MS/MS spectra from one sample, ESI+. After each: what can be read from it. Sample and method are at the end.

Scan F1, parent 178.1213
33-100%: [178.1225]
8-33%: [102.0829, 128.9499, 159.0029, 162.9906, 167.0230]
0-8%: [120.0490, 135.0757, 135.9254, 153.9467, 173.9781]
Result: Best ion formula, uncertain: C11H16NO+. A better scan would help confirm this. Retention 433 s.

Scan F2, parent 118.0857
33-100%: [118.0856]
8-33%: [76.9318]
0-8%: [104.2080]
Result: Best ion formula, uncertain: C5H12NO2+. A better scan would help confirm this. Retention 412 s.

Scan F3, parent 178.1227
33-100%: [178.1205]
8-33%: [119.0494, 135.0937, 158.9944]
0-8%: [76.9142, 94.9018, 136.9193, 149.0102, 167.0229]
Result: Best ion formula, uncertain: C11H16NO+. Retention 396 s.

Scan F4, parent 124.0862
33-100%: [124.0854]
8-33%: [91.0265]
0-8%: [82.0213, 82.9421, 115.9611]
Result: Best ion formula, uncertain: C6H10N3+. A better scan would help confirm this. Retention 452 s.

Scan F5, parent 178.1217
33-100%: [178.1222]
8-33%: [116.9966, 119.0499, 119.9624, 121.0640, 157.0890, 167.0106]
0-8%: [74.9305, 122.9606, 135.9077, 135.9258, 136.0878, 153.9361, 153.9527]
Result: The ion is C11H16NO+. A better scan would help confirm this. Retention 462 s.

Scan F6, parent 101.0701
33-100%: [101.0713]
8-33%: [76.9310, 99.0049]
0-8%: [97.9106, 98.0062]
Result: The ion is C4H9N2O+. A better scan would help confirm this. Retention 470 s.

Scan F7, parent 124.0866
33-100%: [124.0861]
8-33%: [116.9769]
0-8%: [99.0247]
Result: Best ion formula, uncertain: C6H10N3+. A better scan would help confirm this. Retention 409 s.

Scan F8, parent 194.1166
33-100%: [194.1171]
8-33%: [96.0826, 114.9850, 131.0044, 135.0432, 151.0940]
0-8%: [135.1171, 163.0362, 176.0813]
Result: Best ion formula, uncertain: C11H16NO2+. A better scan would help confirm this. Retention 425 s.

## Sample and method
Acquired on: maXis
Run type: blank
Dataset: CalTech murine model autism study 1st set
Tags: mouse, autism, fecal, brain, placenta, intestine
